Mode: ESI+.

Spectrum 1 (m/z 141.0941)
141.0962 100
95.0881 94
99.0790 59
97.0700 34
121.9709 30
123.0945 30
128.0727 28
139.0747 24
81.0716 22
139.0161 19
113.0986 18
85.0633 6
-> Mass differences fit CO to 113.0986, CH2O2 to 95.0881, C2H4O2 to 81.0716. By mass alone: 113.0986 C7H13O+, 95.0881 C7H11+, 81.0716 C6H9+. Retention time: 2.9 min.

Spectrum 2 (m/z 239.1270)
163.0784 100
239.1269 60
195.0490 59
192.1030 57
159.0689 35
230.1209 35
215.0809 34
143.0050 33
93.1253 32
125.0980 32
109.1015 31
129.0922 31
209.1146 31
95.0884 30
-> Best ion formula, uncertain: C13H19O4+. This scan alone may not settle the call. Much of the strong signal is not assigned to this ion. Retention time: 3.0 min.

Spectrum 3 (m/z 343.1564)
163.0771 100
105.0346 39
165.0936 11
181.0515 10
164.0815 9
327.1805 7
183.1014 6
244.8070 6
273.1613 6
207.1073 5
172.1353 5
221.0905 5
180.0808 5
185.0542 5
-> Tentatively Di(propylene glycol) dibenzoate, CC(COCC(C)OC(=O)c1ccccc1)OC(=O)c1ccccc1 (C20H22O5, [M+H]+). Likely class: Benzene and substituted derivatives. Confidence 0.52. Retention time: 3.0 min.
Structure candidates for C20H22O5 [M+H]+, most likely first: Di(propylene glycol) dibenzoate, CC(COCC(C)OC(=O)c1ccccc1)OC(=O)c1ccccc1 (0.52) | 2-(2-benzoyloxypropoxy)propyl benzoate, CC(COC(=O)c1ccccc1)OCC(C)OC(=O)c1ccccc1 (0.08) | 3-(3-benzoyloxypropoxy)propyl benzoate, O=C(OCCCOCCCOC(=O)c1ccccc1)c1ccccc1 (0.06) | other (0.34)

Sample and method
Sample origin: Homo sapiens
Mass spectrometer: maXis
Preparation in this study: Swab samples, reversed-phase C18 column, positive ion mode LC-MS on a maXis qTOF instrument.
This injection: method: C18 column, positive mode, maXis; material: skin swab, foot
Data set: Surferbiome Morocco
Keywords: surferbiome, americangut
